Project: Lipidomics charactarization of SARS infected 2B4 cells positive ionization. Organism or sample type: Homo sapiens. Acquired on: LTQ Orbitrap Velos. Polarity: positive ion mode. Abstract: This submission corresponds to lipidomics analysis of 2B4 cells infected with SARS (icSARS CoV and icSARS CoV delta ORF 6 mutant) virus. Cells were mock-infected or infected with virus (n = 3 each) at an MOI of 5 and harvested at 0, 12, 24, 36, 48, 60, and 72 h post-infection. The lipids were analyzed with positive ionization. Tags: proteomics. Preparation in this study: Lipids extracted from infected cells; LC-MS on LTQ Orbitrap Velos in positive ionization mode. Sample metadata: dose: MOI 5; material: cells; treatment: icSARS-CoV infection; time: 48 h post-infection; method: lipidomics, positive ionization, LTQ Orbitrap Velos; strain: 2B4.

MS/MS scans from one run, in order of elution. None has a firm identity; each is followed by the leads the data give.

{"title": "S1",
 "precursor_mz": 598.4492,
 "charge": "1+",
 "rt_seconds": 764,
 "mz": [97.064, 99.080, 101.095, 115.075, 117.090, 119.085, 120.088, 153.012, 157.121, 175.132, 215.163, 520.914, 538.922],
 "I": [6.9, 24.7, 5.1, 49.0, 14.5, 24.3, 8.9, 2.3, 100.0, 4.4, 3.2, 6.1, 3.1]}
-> Likely formula C30H60O10 ([M+NH4]+, ion C30H64NO10+). Likely class: Organooxygen compounds.
Possible structures for C30H60O10 [M+NH4]+ (probability): C=CCOCC(C)OCC(C)OCC(C)OCC(C)OCC(C)OCC(C)OCC(C)OCC(C)OCC(C)O (in silico) (0.16); C=CCOC(C)COC(C)COC(C)COC(C)COC(C)COC(C)COC(C)COC(C)COC(C)CO (in silico) (0.04); 1,5,9,13,17,21,25,29,33,37-decaoxacyclotetracontane, C1COCCCOCCCOCCCOCCCOCCCOCCCOCCCOCCCOCCCOC1 (0.03); none of these (0.77)

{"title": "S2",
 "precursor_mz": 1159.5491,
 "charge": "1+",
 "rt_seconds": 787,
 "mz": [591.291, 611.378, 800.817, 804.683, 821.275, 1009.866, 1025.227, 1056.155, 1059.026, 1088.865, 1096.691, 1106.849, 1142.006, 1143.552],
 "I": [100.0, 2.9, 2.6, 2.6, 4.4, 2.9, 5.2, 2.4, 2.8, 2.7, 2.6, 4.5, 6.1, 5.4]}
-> Tentative composition C72H80NaO12+. This ion alone may not settle the call. Much of the strong signal is not assigned to this ion.

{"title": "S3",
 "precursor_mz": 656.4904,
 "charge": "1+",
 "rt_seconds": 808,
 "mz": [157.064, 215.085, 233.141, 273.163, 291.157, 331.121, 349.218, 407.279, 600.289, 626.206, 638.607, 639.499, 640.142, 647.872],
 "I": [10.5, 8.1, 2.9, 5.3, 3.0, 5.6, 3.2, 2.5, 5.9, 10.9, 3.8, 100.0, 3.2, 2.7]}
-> Tentative composition C33H70NO11+. This scan alone may not settle the call. Much of the strong signal is not assigned to this ion.

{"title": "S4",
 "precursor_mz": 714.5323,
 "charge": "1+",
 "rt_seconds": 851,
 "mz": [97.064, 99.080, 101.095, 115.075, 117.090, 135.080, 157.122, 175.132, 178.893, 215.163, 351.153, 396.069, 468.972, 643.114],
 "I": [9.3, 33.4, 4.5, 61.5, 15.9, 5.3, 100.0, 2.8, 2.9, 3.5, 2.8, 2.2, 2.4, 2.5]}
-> Tentative composition C36H76NO12+.
Possible structures for C36H72O12 [M+NH4]+ (probability): C=CCOCC(C)OCC(C)OCC(C)OCC(C)OCC(C)OCC(C)OCC(C)OCC(C)OCC(C)OCC(C)OCC(C)O (in silico) (0.17); none of these (0.83)

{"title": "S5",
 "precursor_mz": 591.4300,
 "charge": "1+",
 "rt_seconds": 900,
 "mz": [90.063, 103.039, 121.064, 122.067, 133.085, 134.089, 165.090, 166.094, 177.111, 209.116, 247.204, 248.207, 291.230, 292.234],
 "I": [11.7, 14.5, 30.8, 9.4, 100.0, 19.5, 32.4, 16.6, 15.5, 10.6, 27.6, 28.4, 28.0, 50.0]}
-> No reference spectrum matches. No formula scored well. Small ions: 133.085 C6H13O3+, 121.064 C8H9O+, 103.039 C4H7O3+. Commonly read as 133.085 (polyethylene glycol unit), though other structures fit.

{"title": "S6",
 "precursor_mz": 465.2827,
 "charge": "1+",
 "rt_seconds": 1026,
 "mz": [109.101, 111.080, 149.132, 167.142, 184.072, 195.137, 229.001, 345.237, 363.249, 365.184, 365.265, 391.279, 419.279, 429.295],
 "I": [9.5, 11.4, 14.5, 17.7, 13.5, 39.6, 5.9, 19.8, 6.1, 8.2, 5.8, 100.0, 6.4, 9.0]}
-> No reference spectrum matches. No formula scored well. Small ions: 167.142 C11H19O+, 149.132 C11H17+, 111.080 C7H11O+, 109.101 C8H13+.

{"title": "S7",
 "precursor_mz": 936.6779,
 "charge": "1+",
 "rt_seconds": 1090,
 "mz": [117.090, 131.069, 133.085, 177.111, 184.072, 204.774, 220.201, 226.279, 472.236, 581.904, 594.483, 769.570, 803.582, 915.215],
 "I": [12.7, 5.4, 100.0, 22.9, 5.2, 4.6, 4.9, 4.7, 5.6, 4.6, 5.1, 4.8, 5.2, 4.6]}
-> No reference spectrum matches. No formula scored well. Small ions: 133.085 C6H13O3+, 117.090 C6H13O2+. Commonly read as 133.085 (polyethylene glycol unit), though other structures fit.

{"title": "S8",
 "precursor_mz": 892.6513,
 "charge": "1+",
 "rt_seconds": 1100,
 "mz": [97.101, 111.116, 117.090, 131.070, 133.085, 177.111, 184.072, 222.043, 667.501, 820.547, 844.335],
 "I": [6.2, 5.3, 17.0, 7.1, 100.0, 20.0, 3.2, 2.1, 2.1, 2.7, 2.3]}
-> Tentatively CCCCCCCCCCCCCCOCCOCCOCCOCCOCCOCCOCCOCCOCCOCCOCCOCCOCCOCCOCCO or a related isomer (C44H90O16, [M+NH4]+). Likely class: Organooxygen compounds.
Possible structures for C44H90O16 [M+NH4]+ (probability): CCCCCCCCCCCCCCOCCOCCOCCOCCOCCOCCOCCOCCOCCOCCOCCOCCOCCOCCOCCO (0.36); none of these (0.64)
